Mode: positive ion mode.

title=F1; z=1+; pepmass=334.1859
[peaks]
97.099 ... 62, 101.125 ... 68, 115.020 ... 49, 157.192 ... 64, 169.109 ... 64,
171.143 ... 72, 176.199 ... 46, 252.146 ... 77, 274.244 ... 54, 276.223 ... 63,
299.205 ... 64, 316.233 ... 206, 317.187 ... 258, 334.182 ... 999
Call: Unknown. Retention time: 161 s.

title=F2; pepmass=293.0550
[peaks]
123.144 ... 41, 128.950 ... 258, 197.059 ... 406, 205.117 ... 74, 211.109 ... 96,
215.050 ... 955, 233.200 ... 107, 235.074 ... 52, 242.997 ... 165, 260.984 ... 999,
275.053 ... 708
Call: Reads as inorganic or metal-containing ion. A better scan would help confirm this. Confidence 0.78. Retention time: 163 s.

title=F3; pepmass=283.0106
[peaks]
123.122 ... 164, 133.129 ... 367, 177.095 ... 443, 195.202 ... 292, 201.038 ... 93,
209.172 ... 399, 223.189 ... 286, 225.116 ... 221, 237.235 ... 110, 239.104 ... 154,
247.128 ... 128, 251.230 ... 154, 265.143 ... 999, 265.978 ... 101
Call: Unknown. Retention time: 165 s.

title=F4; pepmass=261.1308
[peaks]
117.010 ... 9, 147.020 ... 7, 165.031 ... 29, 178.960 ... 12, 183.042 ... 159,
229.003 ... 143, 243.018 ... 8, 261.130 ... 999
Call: The ion is C10H22NaO6+. This ion alone may not settle the call. Retention time: 165 s.

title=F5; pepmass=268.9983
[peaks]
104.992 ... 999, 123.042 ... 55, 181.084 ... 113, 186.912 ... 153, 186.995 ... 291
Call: Best ion formula, uncertain: C10H7Cl2N4O+. A better scan would help confirm this. Some main peaks are unassigned, so the spectrum may be mixed. Retention time: 167 s.

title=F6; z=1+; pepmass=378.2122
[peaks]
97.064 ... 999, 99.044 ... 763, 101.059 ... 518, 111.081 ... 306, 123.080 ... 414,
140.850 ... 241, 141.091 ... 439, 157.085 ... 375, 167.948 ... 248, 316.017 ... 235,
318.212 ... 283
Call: Best ion formula, uncertain: C17H32NO8+. The call may need more than this one scan. Confidence 0.59. Retention time: 168 s.
Assigned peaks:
157.085 = C8H13O3+
141.091 = C8H13O2+
123.080 = C8H11O+
111.081 = C7H11O+
101.059 = C5H9O2+
99.044 = C5H7O2+
97.064 = C6H9O+
Possible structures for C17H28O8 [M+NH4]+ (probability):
C(OCC(COCC1CO1)(COCC1CO1)COCC1CO1)C1CO1 (13%)
not listed (87%)

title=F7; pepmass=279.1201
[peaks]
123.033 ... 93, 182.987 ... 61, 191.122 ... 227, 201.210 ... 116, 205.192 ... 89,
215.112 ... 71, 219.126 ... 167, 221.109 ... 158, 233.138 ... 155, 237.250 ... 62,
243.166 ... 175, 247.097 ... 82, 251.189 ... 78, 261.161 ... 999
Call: Best ion formula, uncertain: C13H20NaO5+. A better scan would help confirm this. Some main peaks are unassigned, so the spectrum may be mixed. Retention time: 170 s.

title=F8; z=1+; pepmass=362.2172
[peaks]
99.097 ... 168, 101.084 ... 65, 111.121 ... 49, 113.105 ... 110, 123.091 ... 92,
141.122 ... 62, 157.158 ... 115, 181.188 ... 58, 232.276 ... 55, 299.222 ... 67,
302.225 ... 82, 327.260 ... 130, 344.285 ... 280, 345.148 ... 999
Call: The ion is C17H32NO7+. A better scan would help confirm this. Retention time: 173 s.

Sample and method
Organism or sample type: Homo sapiens
Instrument: LTQ Velos ETD
Material: blood plasma
Clinical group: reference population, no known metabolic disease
Method: LC-MS/MS lipidomics positive mode
Title: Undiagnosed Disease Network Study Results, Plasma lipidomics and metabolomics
